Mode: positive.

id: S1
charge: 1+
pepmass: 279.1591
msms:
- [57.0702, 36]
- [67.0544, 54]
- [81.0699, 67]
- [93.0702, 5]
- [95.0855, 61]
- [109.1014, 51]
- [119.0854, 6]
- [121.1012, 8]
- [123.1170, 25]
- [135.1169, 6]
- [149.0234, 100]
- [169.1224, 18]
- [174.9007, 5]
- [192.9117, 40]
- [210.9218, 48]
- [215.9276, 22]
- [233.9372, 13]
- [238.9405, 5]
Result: Composition C16H23O4+; not identified further. Likely class: Benzene and substituted derivatives. A better scan would help confirm this. Confidence 0.97. Retention time: 7.5 min.
Annotated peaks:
- 57.0702 C4H9+
- 67.0544 C5H7+
- 81.0699 C6H9+
- 93.0702 C7H9+
- 95.0855 C7H11+
- 109.1014 C8H13+
- 119.0854 C9H11+
- 121.1012 C9H13+
- 123.1170 C9H15+
- 135.1169 C10H15+
- 149.0234 C8H5O3+
- 169.1224 C10H17O2+
Ranked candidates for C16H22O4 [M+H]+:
- Diisobutyl phthalate, CC(C)COC(=O)c1ccccc1C(=O)OCC(C)C: 12%
- Octyl hydrogen phthalate, CCCCCCCCOC(=O)c1ccccc1C(=O)O: 4%
- Dibutyl phthalate, CCCCOC(=O)c1ccccc1C(=O)OCCCC: 4%
- not listed: 80%

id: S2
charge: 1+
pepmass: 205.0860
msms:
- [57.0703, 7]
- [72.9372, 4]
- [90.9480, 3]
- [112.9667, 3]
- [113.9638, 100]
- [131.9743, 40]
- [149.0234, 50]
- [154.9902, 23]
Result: Composition C12H13O3+; not identified further. A better scan would help confirm this. Much of the strong signal is not assigned to this ion. Retention time: 7.5 min.

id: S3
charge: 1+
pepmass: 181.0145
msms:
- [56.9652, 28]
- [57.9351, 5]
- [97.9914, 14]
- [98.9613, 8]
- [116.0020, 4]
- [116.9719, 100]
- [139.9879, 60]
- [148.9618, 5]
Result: Reads as inorganic or metal-containing ion. Confidence 0.80. Retention time: 7.6 min.

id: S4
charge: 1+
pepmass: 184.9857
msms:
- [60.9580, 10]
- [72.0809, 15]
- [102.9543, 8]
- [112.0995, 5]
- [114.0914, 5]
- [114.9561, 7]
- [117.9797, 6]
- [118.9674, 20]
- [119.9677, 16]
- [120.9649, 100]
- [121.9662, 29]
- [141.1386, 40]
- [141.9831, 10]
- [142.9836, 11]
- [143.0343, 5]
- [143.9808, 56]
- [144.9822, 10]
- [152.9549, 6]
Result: Reads as inorganic or metal-containing ion. Confidence 0.80. Retention time: 7.6 min.

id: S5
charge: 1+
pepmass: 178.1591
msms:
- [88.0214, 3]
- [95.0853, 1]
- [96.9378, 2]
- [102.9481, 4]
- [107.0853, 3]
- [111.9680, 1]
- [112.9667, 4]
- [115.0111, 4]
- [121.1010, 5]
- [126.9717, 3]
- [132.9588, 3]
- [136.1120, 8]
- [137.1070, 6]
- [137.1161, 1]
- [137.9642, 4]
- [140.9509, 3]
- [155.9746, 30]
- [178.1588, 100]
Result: Tentative composition C12H20N+. Another ion of the same compound would help confirm this. Retention time: 7.6 min.

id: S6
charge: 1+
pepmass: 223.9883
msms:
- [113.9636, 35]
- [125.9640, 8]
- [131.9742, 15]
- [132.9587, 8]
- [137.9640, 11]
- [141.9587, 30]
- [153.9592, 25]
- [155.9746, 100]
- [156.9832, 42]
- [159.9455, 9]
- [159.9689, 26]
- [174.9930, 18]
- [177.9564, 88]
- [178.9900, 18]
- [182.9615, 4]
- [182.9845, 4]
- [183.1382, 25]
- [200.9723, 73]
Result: Reads as inorganic or metal-containing ion. Confidence 0.80. Retention time: 7.6 min.

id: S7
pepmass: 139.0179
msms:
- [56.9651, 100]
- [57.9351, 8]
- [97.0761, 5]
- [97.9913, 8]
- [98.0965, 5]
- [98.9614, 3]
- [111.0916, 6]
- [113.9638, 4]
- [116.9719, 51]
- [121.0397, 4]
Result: Reads as inorganic or metal-containing ion. Confidence 0.80. Retention time: 7.6 min.

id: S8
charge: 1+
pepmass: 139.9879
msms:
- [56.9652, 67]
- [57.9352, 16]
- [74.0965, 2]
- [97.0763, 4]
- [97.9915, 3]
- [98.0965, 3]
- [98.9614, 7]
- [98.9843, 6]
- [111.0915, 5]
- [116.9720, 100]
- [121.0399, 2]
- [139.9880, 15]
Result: Reads as inorganic or metal-containing ion. Confidence 0.80. Retention time: 7.6 min.

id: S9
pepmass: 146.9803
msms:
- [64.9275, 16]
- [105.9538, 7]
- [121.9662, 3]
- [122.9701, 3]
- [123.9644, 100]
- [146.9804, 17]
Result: Probably not a sample metabolite as such: magnesium adduct ion, MgC2H4N2O2Cl+. Confidence 0.69. Retention time: 7.6 min.

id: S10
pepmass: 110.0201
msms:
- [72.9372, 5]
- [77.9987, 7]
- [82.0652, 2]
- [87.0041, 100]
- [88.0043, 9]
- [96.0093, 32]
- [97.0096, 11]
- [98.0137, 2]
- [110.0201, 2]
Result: Probably not a sample metabolite as such: magnesium adduct ion, MgC2H4N3O+. Confidence 0.92. Retention time: 7.6 min.

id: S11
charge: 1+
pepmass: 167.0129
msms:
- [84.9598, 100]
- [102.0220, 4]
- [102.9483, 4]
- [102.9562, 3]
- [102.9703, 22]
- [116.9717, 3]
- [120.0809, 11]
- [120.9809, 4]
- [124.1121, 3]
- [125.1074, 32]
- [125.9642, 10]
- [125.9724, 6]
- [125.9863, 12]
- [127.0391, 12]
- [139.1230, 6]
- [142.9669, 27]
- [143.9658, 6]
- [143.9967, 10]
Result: Reads as inorganic or metal-containing ion. A better scan would help confirm this. Confidence 0.78. Retention time: 7.6 min.

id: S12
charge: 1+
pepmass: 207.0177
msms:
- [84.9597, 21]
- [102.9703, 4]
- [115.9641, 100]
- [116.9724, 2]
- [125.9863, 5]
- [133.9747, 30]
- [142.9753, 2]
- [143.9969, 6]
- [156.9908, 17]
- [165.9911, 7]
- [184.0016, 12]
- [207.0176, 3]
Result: Reads as inorganic or metal-containing ion. A better scan would help confirm this. Confidence 0.78. Retention time: 7.6 min.

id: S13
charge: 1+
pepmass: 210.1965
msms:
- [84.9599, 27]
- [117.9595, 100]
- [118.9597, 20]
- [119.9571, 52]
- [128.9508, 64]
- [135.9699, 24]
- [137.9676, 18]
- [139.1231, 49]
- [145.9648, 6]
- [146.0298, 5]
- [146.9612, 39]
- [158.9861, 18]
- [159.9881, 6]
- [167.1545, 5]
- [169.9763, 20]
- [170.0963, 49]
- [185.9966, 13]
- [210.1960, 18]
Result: Tentative composition C12H24N3+. This spectrum alone may not be enough to confirm it. Much of the strong signal is not assigned to this ion. Retention time: 7.6 min.

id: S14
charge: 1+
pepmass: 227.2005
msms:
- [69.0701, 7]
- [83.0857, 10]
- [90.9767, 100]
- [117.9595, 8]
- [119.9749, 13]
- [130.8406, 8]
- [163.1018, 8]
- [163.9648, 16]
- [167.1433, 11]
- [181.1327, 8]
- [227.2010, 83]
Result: Composition C14H27O2+; not identified further. A better scan would help confirm this. Retention time: 7.7 min.

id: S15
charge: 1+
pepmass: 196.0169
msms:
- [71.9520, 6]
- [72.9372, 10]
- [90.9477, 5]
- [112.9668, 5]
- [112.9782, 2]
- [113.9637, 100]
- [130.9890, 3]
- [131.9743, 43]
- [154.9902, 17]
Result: Reads as inorganic or metal-containing ion. Confidence 0.80. Retention time: 7.7 min.

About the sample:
Source given for the study: Mammalia
Acquired on: Q Exactive
Study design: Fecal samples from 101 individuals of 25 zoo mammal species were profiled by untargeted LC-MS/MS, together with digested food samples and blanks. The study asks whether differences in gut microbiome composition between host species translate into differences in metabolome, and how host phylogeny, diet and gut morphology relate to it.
This injection: material: in vitro digested food; method: LC-MS/MS, Q Exactive, DDA; extract: 50% methanol
Title: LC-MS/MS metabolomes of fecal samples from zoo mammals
